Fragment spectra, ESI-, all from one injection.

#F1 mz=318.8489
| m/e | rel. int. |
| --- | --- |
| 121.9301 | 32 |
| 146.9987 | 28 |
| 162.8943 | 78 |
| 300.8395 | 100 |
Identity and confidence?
Likely inorganic or metal-containing ion. Observed at 0.3 min. Collision energy 30.

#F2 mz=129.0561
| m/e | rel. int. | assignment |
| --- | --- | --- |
| 43.9046 | 25 |  |
| 59.0141 | 81 | C2H3O2- (C4H6O lost) |
| 85.0299 | 60 | C4H5O2- (C2H4O lost) |
| 107.1079 | 30 |  |
| 129.0562 | 100 | C6H9O3- (precursor) |
What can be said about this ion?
C6H9O3-; most likely C6H10O3 as [M-H]-. No structure assigned. Observed at 0.3 min. Collision energy 30.
Chance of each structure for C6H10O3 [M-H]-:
21% (Hydroxyethyl)methacrylate, C=C(C)C(=O)OCCO
8% 2-hydroxy-4-methylcyclobutane-1-carboxylic acid, CC1CC(O)C1C(=O)O
71% other

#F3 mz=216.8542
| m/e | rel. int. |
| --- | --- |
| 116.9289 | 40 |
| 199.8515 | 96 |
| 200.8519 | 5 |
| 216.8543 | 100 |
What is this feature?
Likely inorganic or metal-containing ion. Observed at 0.3 min. Collision energy 30.

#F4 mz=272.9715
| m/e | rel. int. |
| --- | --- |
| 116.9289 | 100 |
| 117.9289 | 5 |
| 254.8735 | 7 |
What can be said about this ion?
Likely inorganic or metal-containing ion. The spectrum may be mixed. Observed at 0.3 min. Collision energy 30.

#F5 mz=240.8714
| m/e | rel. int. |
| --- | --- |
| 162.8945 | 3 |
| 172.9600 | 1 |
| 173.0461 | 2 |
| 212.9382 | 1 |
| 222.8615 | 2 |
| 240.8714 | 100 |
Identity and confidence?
Likely inorganic or metal-containing ion. Observed at 0.3 min. Collision energy 30.

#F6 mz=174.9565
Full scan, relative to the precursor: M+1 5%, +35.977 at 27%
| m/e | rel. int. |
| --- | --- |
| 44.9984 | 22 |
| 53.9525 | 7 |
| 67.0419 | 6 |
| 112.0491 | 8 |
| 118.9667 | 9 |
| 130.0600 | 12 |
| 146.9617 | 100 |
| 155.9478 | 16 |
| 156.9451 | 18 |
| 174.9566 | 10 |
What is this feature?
Losses from the precursor: H2O to 156.9451, CO to 146.9617. Observed at 0.3 min. Collision energy 30.

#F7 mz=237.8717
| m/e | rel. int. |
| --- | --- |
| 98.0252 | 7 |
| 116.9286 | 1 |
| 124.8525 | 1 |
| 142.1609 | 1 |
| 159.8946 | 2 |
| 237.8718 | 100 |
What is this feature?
Likely inorganic or metal-containing ion. This scan alone may not settle the call. Observed at 0.3 min. Collision energy 30.

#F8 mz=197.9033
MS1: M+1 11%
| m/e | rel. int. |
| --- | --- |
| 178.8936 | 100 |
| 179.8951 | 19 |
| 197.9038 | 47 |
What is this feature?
Likely inorganic or metal-containing ion. This scan alone may not settle the call. Observed at 0.3 min. Collision energy 30.

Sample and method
Mass spectrometer: Thermo Orbitrap Exploris 120
Preparation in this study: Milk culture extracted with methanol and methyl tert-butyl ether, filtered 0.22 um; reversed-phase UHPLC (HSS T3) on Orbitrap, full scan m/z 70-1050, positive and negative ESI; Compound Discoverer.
Material: sterilized milk culture
Treatment: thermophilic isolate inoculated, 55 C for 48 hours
Method: negative ion mode
Group: thermophile
Strain: isolate GR1
Study: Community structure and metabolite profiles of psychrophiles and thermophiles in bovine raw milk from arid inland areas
